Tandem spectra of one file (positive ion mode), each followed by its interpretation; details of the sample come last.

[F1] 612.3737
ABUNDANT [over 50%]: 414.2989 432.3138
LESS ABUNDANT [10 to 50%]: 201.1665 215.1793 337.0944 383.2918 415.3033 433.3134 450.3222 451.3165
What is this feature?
Tentative composition C32H54NO10+. Elutes at 4.3 min.
Assigned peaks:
m/z 215.1793 C16H23+
m/z 383.2918 C26H39O2+
m/z 414.2989 C26H40NO3+ (C6H14O7 lost)
m/z 432.3138 C26H42NO4+ (C6H12O6 lost)
m/z 450.3222 C26H44NO5+ (C6H10O5 lost)

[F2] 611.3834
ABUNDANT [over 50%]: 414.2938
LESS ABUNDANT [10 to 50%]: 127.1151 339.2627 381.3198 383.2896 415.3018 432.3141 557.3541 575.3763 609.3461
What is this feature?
Composition C33H55O10+; not identified further. A better scan would help confirm this. Elutes at 4.3 min.

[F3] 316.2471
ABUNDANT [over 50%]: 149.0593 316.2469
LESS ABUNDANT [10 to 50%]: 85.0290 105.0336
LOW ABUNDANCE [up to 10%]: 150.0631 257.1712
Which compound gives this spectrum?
Tentative composition C17H34NO4+. Elutes at 4.3 min.
Assigned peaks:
m/z 85.0290 C4H5O2+
m/z 105.0336 C7H5O+
m/z 149.0593 C9H9O2+ (C8H25NO2 lost)
m/z 316.2469 precursor

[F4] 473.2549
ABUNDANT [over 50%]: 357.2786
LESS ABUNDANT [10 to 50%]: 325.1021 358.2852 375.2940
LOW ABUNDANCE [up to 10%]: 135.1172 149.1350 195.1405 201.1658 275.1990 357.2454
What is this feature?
Ion C24H41O7S+, likely [M+H]+ of C24H40O7S; structure open. Elutes at 4.4 min.

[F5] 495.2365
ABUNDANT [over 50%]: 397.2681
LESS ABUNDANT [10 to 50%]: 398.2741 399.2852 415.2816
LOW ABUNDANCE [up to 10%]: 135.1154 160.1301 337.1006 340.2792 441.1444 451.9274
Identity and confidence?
Tentative composition C24H40NaO7S+. Elutes at 4.4 min.

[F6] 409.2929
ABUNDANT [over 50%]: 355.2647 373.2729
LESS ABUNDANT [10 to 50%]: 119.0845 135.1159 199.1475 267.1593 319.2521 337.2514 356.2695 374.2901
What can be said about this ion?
Tentative composition C24H41O5+. Elutes at 4.4 min.
Ranked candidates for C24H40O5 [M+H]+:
Muricholic acid, CC(CCC(=O)O)C1CCC2C3C(O)C(O)C4CC(O)CCC4(C)C3CCC12C 12%
1,3,12-Trihydroxycholan-24-oic acid, CC(CCC(=O)O)C1CCC2C3CCC4CC(O)CC(O)C4(C)C3CC(O)C12C 3%
something else 85%
Assigned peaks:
m/z 119.0845 C9H11+
m/z 135.1159 C10H15+
m/z 199.1475 C15H19+
m/z 267.1593 C15H23O4+ (C9H18O lost)
m/z 337.2514 C24H33O+ (H8O4 lost)
m/z 355.2647 C24H35O2+ (3 H2O lost)
m/z 373.2729 C24H37O3+ (2 H2O lost)

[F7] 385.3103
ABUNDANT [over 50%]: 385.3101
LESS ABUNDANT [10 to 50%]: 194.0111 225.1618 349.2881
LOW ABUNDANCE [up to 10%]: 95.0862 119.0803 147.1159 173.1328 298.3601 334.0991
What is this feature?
Tentative composition C26H41O2+. A better scan would help confirm this. Elutes at 4.4 min.

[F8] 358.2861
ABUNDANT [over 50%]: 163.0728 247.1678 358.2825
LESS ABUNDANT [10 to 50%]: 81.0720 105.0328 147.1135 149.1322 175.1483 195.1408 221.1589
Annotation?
Fragments with one fitting formula: 149.1322 C11H17+. Elutes at 4.5 min.

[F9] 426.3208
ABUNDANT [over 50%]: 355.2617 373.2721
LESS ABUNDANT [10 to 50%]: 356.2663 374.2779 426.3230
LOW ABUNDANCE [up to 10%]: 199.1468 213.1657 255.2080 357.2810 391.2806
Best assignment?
[M+NH4]+ of C24H40O5; a weak lead is cholic acid, CC(CCC(=O)O)C1CCC2C3C(O)CC4CC(O)CCC4(C)C3CC(O)C12C or something close to it. Class: Steroids and steroid derivatives. A better scan would help confirm this. Elutes at 4.5 min.
Ranked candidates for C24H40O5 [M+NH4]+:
cholic acid, CC(CCC(=O)O)C1CCC2C3C(O)CC4CC(O)CCC4(C)C3CC(O)C12C 18%
1,3,12-Trihydroxycholan-24-oic acid, CC(CCC(=O)O)C1CCC2C3CCC4CC(O)CC(O)C4(C)C3CC(O)C12C 5%
avicholic acid, CC(CCC(=O)O)C1C(O)CC2C3C(O)CC4CC(O)CCC4(C)C3CCC21C 5%
1beta,3alpha,7alpha-Trihydroxy-5beta-cholan-24-oic Acid, CC(CCC(=O)O)C1CCC2C3C(O)CC4CC(O)CC(O)C4(C)C3CCC12C 4%
CC(CCC(=O)O)C1C(O)CC2C3C(O)CC4CCCCC4(C)C3CC(O)C21C 3%
something else 65%
Assigned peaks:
m/z 199.1468 C15H19+
m/z 355.2617 C24H35O2+ (H9NO3 lost)
m/z 373.2721 C24H37O3+ (2 H2O + NH3 lost)
m/z 426.3230 precursor

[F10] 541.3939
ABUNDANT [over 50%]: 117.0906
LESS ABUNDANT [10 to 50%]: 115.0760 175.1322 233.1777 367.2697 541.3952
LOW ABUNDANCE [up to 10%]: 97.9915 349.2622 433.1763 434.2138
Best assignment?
Likely PPG (9), CC(O)COC(C)COC(C)COC(C)COC(C)COC(C)COC(C)COC(C)COC(C)CO (C27H56O10, [M+H]+). Elutes at 4.6 min.
Ranked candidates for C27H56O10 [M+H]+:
PPG (9), CC(O)COC(C)COC(C)COC(C)COC(C)COC(C)COC(C)COC(C)COC(C)CO 85%
something else 15%
Assigned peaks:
m/z 115.0760 C6H11O2+
m/z 117.0906 C6H13O2+
m/z 175.1322 C9H19O3+
m/z 367.2697 C18H39O7+ (C9H18O3 lost)
m/z 541.3952 precursor

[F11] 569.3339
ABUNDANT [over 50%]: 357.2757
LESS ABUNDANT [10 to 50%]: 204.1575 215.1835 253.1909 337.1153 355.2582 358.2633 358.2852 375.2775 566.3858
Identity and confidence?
Ion C30H49O10+, likely [M+H]+ of C30H48O10; structure open. Elutes at 4.6 min.

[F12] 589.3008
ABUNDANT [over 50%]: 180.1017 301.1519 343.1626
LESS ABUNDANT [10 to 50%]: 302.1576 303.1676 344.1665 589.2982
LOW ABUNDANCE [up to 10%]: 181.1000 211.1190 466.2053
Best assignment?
Tentative composition C33H41N4O6+. Class: Tetrapyrroles and derivatives. Elutes at 4.6 min.
Ranked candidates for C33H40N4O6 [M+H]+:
CCC1=C(C)C(=Cc2[nH]c(Cc3[nH]c(C=C4NC(=O)C(C)=C4CC)c(C)c3CCC(=O)O)c(CCC(=O)O)c2C)NC1=O 23%
C=CC1=C(C)C(CC2=NC(=Cc3[nH]c(CC4NC(=O)C(C)=C4CC)c(C)c3CCC(=O)O)C(CCC(=O)O)=C2C)NC1=O 18%
something else 59%
Assigned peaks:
m/z 180.1017 C10H14NO2+
m/z 181.1000 C14H13+
m/z 301.1519 C12H21N4O5+
m/z 303.1676 C12H23N4O5+
m/z 343.1626 C14H23N4O6+
m/z 466.2053 C30H28NO4+ (C3H13N3O2 lost)
m/z 589.2982 precursor

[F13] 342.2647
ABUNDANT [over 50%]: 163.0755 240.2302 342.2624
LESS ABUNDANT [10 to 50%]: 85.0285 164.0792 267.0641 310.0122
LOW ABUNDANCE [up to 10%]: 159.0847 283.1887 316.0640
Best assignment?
Tentative composition C19H36NO4+. Elutes at 4.6 min.
Assigned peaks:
m/z 85.0285 C4H5O2+
m/z 163.0755 C10H11O2+ (C9H25NO2 lost)
m/z 283.1887 C16H27O4+ (C3H9N lost)
m/z 342.2624 precursor

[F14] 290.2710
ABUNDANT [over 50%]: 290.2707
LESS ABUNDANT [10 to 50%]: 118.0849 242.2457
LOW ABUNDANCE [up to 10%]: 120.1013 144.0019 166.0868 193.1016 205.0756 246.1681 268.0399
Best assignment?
Tentative composition C16H36NO3+. A better scan would help confirm this. Elutes at 4.7 min.

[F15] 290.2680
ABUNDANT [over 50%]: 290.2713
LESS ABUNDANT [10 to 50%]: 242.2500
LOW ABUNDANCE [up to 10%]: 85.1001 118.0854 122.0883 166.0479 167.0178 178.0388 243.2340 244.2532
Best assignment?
Tentative composition C16H36NO3+. A better scan would help confirm this. Elutes at 4.7 min.

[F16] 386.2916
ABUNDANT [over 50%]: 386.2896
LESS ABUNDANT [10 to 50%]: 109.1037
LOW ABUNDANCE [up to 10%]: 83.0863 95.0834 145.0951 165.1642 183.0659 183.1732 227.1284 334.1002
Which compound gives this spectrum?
Tentative composition C21H40NO5+. Elutes at 4.7 min.

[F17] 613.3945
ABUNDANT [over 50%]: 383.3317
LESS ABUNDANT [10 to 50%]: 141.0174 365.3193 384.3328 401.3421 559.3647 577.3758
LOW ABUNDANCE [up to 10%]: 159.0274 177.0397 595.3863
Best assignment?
[M+H]+ of C33H56O10; a weak lead is cholestane-3,7,12,25-tetrol-3-glucuronide, CC(CCCC(C)(C)O)C1CCC2C3C(O)CC4CC(OC5OC(C(=O)O)C(O)C(O)C5O)CCC4(C)C3CC(O)C12C or something close to it. Elutes at 4.8 min.
Ranked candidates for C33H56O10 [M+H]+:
cholestane-3,7,12,25-tetrol-3-glucuronide, CC(CCCC(C)(C)O)C1CCC2C3C(O)CC4CC(OC5OC(C(=O)O)C(O)C(O)C5O)CCC4(C)C3CC(O)C12C 20%
something else 80%
Assigned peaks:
m/z 141.0174 C6H5O4+
m/z 177.0397 C6H9O6+
m/z 383.3317 C27H43O+
m/z 401.3421 C27H45O2+
m/z 559.3647 C33H51O7+ (3 H2O lost)
m/z 577.3758 C33H53O8+ (2 H2O lost)
m/z 595.3863 C33H55O9+ (H2O lost)

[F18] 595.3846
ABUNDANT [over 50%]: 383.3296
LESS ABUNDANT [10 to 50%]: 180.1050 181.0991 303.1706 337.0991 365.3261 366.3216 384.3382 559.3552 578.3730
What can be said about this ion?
Composition C33H55O9+; not identified further. A better scan would help confirm this. Much of the strong signal is not assigned to this ion. Elutes at 4.8 min.

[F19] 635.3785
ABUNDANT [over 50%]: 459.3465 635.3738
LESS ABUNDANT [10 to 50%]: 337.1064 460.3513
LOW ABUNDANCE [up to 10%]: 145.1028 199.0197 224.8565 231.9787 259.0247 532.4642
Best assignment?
Tentative composition C33H56NaO10+. Elutes at 4.8 min.

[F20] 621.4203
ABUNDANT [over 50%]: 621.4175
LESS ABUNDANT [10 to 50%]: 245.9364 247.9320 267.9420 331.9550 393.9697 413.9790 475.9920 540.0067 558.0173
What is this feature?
Composition C30H62NaO11+; not identified further. Another ion of the same compound would help confirm this. Much of the strong signal is not assigned to this ion. Elutes at 4.8 min.

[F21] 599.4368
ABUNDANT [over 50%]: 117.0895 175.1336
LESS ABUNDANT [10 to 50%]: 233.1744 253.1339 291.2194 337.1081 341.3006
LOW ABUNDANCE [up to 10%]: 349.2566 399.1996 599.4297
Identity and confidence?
[M+H]+ of C30H62O11; best candidate, uncertain: PPG (10), CC(O)COC(C)COC(C)COC(C)COC(C)COC(C)COC(C)COC(C)COC(C)COC(C)CO. Elutes at 4.9 min.

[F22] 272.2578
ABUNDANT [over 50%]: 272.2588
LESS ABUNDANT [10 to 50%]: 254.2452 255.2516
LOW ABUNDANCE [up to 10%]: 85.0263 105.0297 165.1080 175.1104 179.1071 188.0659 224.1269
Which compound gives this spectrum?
Tentative composition C16H34NO2+. Elutes at 4.9 min.

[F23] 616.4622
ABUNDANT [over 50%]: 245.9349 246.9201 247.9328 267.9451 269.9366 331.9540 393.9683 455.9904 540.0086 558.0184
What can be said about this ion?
Tentative composition C30H66NO11+. A better scan would help confirm this. Much of the strong signal is not assigned to this ion. Elutes at 4.9 min.

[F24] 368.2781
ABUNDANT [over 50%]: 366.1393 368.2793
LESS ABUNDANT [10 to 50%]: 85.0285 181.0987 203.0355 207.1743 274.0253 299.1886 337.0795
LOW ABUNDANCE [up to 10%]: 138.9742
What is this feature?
Tentative composition C21H38NO4+. A better scan would help confirm this. Elutes at 4.9 min.

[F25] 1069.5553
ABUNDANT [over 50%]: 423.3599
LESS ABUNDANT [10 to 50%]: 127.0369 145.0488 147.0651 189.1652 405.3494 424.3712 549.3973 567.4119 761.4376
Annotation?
[M+H]+ of C54H84O21; a weak lead is Soyasaponin bg, CC1=C(O)C(=O)CC(OC2CC(C)(C)CC3C4=CCC5C6(C)CCC(OC7OC(C(=O)O)C(O)C(O)C7OC7OC(CO)C(O)C(O)C7OC7OC(C)C(O)C(O)C7O)C(C)(CO)C6CCC5(C)C4(C)CCC23C)O1 or something close to it. Elutes at 4.9 min.
Ranked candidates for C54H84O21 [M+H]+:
Soyasaponin bg, CC1=C(O)C(=O)CC(OC2CC(C)(C)CC3C4=CCC5C6(C)CCC(OC7OC(C(=O)O)C(O)C(O)C7OC7OC(CO)C(O)C(O)C7OC7OC(C)C(O)C(O)C7O)C(C)(CO)C6CCC5(C)C4(C)CCC23C)O1 67%
something else 33%
Assigned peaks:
m/z 145.0488 C6H9O4+
m/z 147.0651 C6H11O4+
m/z 189.1652 C14H21+
m/z 405.3494 C30H45+
m/z 423.3599 C30H47O+
m/z 761.4376 C38H65O15+

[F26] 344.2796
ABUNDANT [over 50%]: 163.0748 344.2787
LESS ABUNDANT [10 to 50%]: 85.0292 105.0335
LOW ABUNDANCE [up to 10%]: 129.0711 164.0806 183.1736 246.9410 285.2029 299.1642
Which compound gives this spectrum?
Tentative composition C19H38NO4+. Class: Fatty Acyls. Elutes at 5.0 min.
Assigned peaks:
m/z 85.0292 C4H5O2+
m/z 105.0335 C7H5O+
m/z 129.0711 C10H9+
m/z 163.0748 C10H11O2+ (C9H27NO2 lost)
m/z 183.1736 C12H23O+ (C7H15NO3 lost)
m/z 344.2787 precursor

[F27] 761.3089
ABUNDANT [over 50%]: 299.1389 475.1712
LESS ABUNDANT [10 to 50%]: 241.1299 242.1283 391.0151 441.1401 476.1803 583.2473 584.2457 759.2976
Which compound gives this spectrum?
Tentative composition C39H45N4O12+. A better scan would help confirm this. Elutes at 5.0 min.
Ranked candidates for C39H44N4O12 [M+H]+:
Bilirubin glucuronide, C=CC1=C(C)C(=Cc2[nH]c(Cc3[nH]c(C=C4NC(=O)C(C)=C4C=C)c(C)c3CCC(=O)O)c(CCC(=O)OC3OC(C(=O)O)C(O)C(O)C3O)c2C)NC1=O 14%
mono(glucosyluronic acid)bilirubin, C=CC1=C(C)C(=Cc2[nH]c(Cc3[nH]c(C=C4NC(=O)C(C)=C4C=C)c(C)c3CCC(=O)OC3OC(C(=O)O)C(O)C(O)C3O)c(CCC(=O)O)c2C)NC1=O 10%
C=CC1=C(C)C(=Cc2[nH]c(Cc3[nH]c(C=C4NC(=O)C(C)=C4C=C)c(C)c3CCC(=O)O)c(CCC(=O)OC3C(O)OC(C(=O)O)C(O)C3O)c2C)NC1=O 4%
C=CC1=C(C)C(=CC2=NC(Cc3[nH]c(C=C4NC(=O)C(C)=C4C=C)c(C)c3CCC(=O)OC3OC(C(=O)O)C(O)C(O)C3O)C(CCC(=O)O)=C2C)NC1=O 3%
something else 69%
Assigned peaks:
m/z 242.1283 C14H16N3O+
m/z 299.1389 C17H19N2O3+

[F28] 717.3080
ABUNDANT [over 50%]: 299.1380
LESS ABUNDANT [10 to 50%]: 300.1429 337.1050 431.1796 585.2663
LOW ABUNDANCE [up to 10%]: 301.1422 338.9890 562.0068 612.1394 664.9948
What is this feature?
Tentative composition C38H45N4O10+. A better scan would help confirm this. Elutes at 5.1 min.
Ranked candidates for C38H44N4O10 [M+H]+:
C=CC1=C(C)C(=Cc2[nH]c(Cc3[nH]c(C=C4NC(=O)C(C)=C4C=C)c(C)c3CCC(=O)O)c(CCC(=O)OC3OCC(O)C(O)C3O)c2C)NC1=O 21%
something else 79%
Assigned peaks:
m/z 299.1380 C17H19N2O3+
m/z 585.2663 C32H41O10+ (C6H4N4 lost)

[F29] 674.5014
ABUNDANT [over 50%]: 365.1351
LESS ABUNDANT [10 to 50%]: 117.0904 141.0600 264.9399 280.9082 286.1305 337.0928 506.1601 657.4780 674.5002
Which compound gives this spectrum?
Tentative composition C33H72NO12+. A better scan would help confirm this. Elutes at 5.1 min.

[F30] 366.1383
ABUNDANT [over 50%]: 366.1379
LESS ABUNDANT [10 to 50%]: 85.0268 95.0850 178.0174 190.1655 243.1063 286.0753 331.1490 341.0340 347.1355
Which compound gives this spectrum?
No annotation. Elutes at 5.1 min.

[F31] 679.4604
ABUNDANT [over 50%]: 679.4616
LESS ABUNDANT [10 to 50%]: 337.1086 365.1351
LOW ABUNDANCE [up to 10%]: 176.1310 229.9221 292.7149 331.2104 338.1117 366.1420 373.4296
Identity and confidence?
Tentative composition C33H68NaO12+. Another ion of the same compound would help confirm this. Elutes at 5.1 min.

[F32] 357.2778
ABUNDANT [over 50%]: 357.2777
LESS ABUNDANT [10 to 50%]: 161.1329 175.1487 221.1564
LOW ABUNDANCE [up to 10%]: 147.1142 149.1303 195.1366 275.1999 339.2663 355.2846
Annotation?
Tentative composition C24H37O2+. Elutes at 5.2 min.

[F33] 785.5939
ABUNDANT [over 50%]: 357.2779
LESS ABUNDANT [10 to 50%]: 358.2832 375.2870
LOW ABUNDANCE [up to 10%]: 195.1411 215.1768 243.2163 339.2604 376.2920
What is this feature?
Composition C48H81O8+; not identified further. A better scan would help confirm this. Elutes at 5.2 min.
Ranked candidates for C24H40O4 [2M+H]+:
ChenoDeoxyCholic acid, CC(CCC(=O)O)C1CCC2C3C(O)CC4CC(O)CCC4(C)C3CCC12C 18%
Deoxycholic acid, CC(CCC(=O)O)C1CCC2C3CCC4CC(O)CCC4(C)C3CC(O)C12C 7%
CC(CCC(=O)O)C1CCC2C3CCC4CC(O)CCC4(C)C3C(O)CC12C 6%
Hyodeoxycholic acid, CC(CCC(=O)O)C1CCC2C3CC(O)C4CC(O)CCC4(C)C3CCC12C 5%
1beta,3alpha-Dihydroxy-5beta-cholan-24-oic Acid, CC(CCC(=O)O)C1CCC2C3CCC4CC(O)CC(O)C4(C)C3CCC12C 4%
something else 60%
Assigned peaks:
m/z 357.2779 C24H37O2+
m/z 375.2870 C24H39O3+

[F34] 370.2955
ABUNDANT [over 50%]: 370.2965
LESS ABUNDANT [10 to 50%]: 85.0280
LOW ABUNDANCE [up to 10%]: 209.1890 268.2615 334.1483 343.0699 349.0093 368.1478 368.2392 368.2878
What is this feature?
Tentative composition C21H40NO4+. Elutes at 5.3 min.

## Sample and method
Source: Homo sapiens
Mass spectrometer: impact
Study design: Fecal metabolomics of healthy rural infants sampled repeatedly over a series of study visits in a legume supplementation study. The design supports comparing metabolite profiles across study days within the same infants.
Sample metadata: extract: ethanol-water (9:1); clinical group: healthy; method: C18 reverse phase, ESI positive, Maxis Impact HD; time: day 2; material: feces
Project: Malawi Legume Study
Tags: Stool, metabolomics
